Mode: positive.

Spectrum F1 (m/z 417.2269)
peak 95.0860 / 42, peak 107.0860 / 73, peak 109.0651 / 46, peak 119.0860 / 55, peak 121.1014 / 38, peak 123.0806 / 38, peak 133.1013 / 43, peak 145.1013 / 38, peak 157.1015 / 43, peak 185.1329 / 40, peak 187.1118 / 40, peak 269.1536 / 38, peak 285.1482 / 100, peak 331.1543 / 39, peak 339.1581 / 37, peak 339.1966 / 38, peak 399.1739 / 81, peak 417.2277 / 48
Likely formula C24H32O6 ([M+H]+, ion C24H33O6+). (p = 0.83). Eluted at 9.4 min.
Possible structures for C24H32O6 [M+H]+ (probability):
- Terreustoxin H, C=C1CC2C3(C)CCC(=O)C(C)(C)C3C(O)C(=O)C2(C)C2C(=O)OC(C)C(=O)C12C, p=0.26
- Atranone A, CC1=CCC2C(C(C)C)=CC(=O)OC2(C)CCC(C)=C2OC(=O)C3C2C1OC3(C)O, p=0.12
- something else, p=0.62

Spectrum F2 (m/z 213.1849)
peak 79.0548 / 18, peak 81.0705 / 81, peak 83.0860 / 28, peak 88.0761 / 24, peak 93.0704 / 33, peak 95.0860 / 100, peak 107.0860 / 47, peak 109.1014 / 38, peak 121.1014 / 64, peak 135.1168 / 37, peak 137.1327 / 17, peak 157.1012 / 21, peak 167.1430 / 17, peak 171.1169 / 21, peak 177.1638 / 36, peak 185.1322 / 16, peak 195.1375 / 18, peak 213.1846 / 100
Likely formula C13H24O2 ([M+H]+, ion C13H25O2+). (p = 0.88). Eluted at 9.5 min.

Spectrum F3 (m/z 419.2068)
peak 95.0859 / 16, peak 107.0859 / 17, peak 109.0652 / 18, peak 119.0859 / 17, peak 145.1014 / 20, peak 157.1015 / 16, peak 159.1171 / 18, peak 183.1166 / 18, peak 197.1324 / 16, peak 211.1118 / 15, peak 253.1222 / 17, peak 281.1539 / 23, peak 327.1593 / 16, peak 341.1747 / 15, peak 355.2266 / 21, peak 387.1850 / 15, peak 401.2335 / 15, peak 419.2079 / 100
Composition C23H31O7+; not identified further. This scan alone may not settle the call. (p = 0.95). Eluted at 9.5 min.

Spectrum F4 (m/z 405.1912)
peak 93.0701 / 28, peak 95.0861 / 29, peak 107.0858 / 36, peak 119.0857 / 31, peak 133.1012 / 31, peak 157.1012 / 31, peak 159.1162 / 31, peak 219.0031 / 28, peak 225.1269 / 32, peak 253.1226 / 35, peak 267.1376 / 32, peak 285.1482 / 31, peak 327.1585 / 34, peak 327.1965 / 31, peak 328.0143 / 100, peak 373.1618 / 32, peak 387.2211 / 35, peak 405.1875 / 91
Ion formula probably C22H29O7+. (p = 0.70). Eluted at 9.5 min.

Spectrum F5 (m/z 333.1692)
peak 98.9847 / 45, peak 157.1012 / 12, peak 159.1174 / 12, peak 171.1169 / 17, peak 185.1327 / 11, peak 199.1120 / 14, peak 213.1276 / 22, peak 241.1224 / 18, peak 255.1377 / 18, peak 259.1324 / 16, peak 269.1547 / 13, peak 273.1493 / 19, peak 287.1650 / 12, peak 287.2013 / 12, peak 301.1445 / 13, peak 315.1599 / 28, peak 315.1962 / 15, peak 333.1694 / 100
Composition C19H25O5+; not identified further. (p = 1.00). Eluted at 9.3 min.

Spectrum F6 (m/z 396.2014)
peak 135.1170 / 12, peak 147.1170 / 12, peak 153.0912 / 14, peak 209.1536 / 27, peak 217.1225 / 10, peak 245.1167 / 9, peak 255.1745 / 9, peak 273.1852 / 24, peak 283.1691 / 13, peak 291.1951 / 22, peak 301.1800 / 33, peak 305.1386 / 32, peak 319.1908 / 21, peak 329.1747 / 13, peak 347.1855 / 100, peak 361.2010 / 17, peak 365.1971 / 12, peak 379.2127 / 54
Likely formula C20H26O7 ([M+NH4]+, ion C20H30NO7+). (p = 0.90). Eluted at 9.3 min.
Possible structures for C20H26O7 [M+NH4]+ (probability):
- COC(=O)CC1OC(=O)C=C2C3(C)CCCC(C)(C(C)=O)C3C(O)C3OC213, p=0.12
- something else, p=0.88

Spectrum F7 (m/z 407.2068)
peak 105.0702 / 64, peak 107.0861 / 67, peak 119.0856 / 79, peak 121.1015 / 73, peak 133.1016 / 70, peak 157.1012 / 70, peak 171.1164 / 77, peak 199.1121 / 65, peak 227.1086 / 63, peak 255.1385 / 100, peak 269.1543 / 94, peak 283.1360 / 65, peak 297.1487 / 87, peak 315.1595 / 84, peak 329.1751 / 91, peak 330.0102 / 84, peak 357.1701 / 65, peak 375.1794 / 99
Likely formula C22H30O7 ([M+H]+, ion C22H31O7+). (p = 0.83). Eluted at 9.5 min.

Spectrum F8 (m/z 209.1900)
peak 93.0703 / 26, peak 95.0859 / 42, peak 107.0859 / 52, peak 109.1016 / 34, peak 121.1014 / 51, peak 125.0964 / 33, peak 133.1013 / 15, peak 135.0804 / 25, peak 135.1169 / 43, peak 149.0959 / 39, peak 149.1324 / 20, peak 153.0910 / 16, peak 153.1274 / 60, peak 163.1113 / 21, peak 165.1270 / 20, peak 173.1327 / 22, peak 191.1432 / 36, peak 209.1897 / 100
Likely formula C14H24O ([M+H]+, ion C14H25O+). (p = 0.74). Eluted at 9.4 min.

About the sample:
Source given for the study: environmental samples
MS platform: Q Exactive
Preparation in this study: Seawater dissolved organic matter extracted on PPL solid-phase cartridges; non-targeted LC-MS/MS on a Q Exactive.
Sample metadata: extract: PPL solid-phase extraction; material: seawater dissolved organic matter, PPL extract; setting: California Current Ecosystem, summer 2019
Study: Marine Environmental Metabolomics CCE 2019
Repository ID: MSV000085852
